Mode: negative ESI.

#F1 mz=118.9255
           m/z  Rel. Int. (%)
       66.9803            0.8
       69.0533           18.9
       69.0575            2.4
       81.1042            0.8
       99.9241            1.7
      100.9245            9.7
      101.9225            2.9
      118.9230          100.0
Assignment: Reads as inorganic or metal-containing ion. This scan alone may not settle the call. Confidence 0.78. The spectrum may be mixed. It comes off at 20.8 min. Energy setting: 21.5.

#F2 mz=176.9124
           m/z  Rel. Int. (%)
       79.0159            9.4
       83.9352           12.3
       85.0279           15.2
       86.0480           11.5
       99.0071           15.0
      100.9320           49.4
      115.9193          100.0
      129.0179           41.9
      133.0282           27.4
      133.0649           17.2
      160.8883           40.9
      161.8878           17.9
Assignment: Reads as inorganic or metal-containing ion. Confidence 0.80. It comes off at 20.8 min. Energy setting: 21.5.

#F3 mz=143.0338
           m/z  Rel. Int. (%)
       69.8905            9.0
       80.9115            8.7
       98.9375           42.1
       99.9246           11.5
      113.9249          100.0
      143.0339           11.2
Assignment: Reads as inorganic or metal-containing ion. Confidence 0.80. The spectrum may be mixed. It comes off at 20.8 min. Energy setting: 21.5.

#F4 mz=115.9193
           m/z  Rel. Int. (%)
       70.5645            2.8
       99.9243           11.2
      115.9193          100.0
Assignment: Reads as inorganic or metal-containing ion. This scan alone may not settle the call. Confidence 0.78. It comes off at 20.8 min. Energy setting: 21.5.

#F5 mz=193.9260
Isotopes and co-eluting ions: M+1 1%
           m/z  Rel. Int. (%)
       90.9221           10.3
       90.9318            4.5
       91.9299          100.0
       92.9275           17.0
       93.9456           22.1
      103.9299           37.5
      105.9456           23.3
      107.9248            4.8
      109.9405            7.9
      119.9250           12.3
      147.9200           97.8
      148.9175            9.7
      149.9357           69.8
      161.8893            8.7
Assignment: Reads as inorganic or metal-containing ion. Confidence 0.80. It comes off at 20.8 min. Energy setting: 21.5.

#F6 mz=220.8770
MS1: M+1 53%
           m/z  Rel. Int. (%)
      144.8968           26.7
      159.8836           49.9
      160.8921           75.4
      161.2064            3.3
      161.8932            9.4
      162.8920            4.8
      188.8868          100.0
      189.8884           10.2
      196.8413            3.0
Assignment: Reads as inorganic or metal-containing ion. Confidence 0.80. It comes off at 20.8 min. Energy setting: 21.5.

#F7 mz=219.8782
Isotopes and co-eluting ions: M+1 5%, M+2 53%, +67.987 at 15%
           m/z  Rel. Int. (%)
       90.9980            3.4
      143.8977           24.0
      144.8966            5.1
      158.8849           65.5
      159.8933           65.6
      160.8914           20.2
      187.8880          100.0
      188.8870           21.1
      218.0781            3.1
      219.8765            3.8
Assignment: Reads as inorganic or metal-containing ion. Confidence 0.80. It comes off at 20.8 min. Energy setting: 21.5.

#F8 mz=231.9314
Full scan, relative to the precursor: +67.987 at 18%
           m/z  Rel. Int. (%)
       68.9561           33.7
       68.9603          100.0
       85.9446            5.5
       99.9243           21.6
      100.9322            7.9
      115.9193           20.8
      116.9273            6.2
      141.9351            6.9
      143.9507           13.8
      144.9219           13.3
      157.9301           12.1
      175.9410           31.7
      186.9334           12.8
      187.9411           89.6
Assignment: Reads as inorganic or metal-containing ion. Confidence 0.80. It comes off at 20.8 min. Energy setting: 21.5.

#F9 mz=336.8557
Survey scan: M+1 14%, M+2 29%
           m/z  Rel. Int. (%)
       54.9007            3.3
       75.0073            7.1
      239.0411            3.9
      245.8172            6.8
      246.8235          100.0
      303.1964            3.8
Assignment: Reads as inorganic or metal-containing ion. Confidence 0.80. It comes off at 20.9 min. Energy setting: 21.5.

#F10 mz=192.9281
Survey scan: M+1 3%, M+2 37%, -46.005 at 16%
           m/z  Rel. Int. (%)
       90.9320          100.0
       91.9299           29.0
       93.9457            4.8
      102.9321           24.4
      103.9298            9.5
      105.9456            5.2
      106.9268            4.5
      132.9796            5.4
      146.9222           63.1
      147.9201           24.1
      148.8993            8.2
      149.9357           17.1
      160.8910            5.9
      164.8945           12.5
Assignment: Reads as inorganic or metal-containing ion. Confidence 0.80. It comes off at 20.9 min. Energy setting: 21.5.

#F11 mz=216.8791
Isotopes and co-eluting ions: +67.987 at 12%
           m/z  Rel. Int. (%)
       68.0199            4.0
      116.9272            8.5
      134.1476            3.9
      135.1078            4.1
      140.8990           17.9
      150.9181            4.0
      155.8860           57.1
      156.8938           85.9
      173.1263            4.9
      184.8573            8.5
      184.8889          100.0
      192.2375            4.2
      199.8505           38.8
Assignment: Reads as inorganic or metal-containing ion. Confidence 0.80. It comes off at 20.9 min. Energy setting: 21.5.

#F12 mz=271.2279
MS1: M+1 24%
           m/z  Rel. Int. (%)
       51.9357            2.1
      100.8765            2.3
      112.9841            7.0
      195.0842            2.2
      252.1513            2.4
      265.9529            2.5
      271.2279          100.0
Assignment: Tentative composition C16H31O3-. This scan alone may not settle the call. It comes off at 20.9 min. Energy setting: 21.5.

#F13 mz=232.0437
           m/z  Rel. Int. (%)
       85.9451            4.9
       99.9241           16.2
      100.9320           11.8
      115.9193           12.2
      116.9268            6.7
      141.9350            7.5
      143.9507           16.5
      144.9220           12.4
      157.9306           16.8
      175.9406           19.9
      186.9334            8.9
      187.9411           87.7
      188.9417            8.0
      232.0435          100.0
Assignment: Reads as inorganic or metal-containing ion. Confidence 0.80. The spectrum may be mixed. It comes off at 20.9 min. Energy setting: 21.5.

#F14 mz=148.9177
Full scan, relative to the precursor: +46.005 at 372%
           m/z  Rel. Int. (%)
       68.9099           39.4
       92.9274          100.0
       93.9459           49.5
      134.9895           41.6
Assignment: Reads as inorganic or metal-containing ion. Confidence 0.65. It comes off at 20.9 min. Energy setting: 21.5.

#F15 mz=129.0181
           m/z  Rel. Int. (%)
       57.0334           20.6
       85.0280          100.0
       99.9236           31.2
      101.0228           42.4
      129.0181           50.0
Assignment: Reads as inorganic or metal-containing ion. This scan alone may not settle the call. Confidence 0.78. The spectrum may be mixed. It comes off at 20.9 min. Energy setting: 21.5.

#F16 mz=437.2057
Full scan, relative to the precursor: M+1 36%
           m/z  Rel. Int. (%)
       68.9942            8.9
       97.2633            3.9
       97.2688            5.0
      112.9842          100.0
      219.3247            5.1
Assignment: Tentative composition C23H30N2NaO5-. This ion alone may not settle the call. It comes off at 20.9 min. Energy setting: 21.5.

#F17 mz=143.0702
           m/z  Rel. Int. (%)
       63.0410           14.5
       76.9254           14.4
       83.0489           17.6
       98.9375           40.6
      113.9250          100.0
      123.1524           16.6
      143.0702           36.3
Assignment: Reads as inorganic or metal-containing ion. This scan alone may not settle the call. Confidence 0.78. The spectrum may be mixed. It comes off at 20.9 min. Energy setting: 21.5.

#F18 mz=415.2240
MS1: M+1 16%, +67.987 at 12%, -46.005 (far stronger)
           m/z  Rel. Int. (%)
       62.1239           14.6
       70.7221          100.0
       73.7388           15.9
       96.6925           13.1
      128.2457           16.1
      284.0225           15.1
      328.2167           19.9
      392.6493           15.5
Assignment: Tentative composition C23H31N2O5-. This scan alone may not settle the call. Some main peaks are unassigned, so the spectrum may be mixed. It comes off at 20.9 min. Energy setting: 21.5.

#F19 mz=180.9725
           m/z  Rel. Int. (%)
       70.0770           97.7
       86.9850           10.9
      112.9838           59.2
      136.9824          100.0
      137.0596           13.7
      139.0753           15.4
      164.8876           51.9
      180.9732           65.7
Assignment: Reads as inorganic or metal-containing ion. Confidence 0.80. The spectrum may be mixed. It comes off at 20.9 min. Energy setting: 21.5.

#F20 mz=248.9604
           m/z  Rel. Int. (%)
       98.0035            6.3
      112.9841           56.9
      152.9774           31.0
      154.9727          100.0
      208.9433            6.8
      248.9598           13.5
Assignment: Reads as inorganic or metal-containing ion. Confidence 0.80. It comes off at 20.9 min. Energy setting: 21.5.

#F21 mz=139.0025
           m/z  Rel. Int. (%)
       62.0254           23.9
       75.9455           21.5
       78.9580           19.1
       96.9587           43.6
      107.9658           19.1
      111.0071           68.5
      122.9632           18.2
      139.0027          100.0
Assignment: Tentative composition C6H3O4-. It comes off at 21.0 min. Energy setting: 21.5.

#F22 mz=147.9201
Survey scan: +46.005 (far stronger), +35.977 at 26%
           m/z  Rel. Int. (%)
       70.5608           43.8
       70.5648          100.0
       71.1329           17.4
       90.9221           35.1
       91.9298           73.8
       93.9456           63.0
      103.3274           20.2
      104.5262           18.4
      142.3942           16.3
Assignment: Reads as inorganic or metal-containing ion. This scan alone may not settle the call. Confidence 0.78. It comes off at 21.0 min. Energy setting: 21.5.

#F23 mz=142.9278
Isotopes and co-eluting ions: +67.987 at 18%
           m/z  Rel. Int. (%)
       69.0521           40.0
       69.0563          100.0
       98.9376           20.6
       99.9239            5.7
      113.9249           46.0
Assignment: Reads as inorganic or metal-containing ion. This scan alone may not settle the call. Confidence 0.78. It comes off at 21.0 min. Energy setting: 21.5.

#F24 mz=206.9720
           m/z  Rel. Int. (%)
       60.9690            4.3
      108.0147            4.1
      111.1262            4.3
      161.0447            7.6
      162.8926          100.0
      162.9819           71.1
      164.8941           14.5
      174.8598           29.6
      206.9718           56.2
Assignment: Reads as inorganic or metal-containing ion. Confidence 0.80. The spectrum may be mixed. It comes off at 21.0 min. Energy setting: 21.5.

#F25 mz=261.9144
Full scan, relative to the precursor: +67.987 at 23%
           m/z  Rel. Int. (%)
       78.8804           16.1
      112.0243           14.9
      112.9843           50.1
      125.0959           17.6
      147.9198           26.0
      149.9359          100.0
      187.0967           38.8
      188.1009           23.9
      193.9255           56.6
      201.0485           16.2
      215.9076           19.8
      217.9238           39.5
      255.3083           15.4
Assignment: Reads as inorganic or metal-containing ion. Confidence 0.80. It comes off at 21.0 min. Energy setting: 21.5.

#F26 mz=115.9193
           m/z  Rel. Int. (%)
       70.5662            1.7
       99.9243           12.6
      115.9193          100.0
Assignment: Reads as inorganic or metal-containing ion. This scan alone may not settle the call. Confidence 0.78. It comes off at 21.0 min. Energy setting: 21.5.

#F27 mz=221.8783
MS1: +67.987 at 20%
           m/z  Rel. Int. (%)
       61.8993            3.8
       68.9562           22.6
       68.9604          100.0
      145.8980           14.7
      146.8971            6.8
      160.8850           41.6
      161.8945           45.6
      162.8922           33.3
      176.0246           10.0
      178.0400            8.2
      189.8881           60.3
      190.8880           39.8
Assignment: Reads as inorganic or metal-containing ion. Confidence 0.80. It comes off at 21.0 min. Energy setting: 21.5.

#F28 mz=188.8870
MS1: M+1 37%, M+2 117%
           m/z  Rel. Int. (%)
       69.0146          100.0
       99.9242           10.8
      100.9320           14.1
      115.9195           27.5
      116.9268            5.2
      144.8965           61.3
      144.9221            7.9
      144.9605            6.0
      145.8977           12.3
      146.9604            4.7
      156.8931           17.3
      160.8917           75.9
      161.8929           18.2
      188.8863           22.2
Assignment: Reads as inorganic or metal-containing ion. Confidence 0.80. It comes off at 21.0 min. Energy setting: 21.5.

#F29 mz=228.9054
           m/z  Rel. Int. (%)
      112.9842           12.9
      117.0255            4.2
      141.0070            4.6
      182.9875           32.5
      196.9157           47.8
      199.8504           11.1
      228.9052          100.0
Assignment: Reads as inorganic or metal-containing ion. Confidence 0.80. The spectrum may be mixed. It comes off at 21.0 min. Energy setting: 21.5.

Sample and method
Source: Solanum lycopersicum
MS platform: Thermo Q Exactive Plus Orbitrap
Study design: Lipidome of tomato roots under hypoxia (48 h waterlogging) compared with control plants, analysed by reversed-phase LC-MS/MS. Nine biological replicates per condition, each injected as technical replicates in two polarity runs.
Method: C30 reversed phase, negative mode
Strain: Moneymaker
Material: roots
Extract: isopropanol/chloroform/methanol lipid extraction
Treatment: hypoxia (48 h waterlogging)
Dataset: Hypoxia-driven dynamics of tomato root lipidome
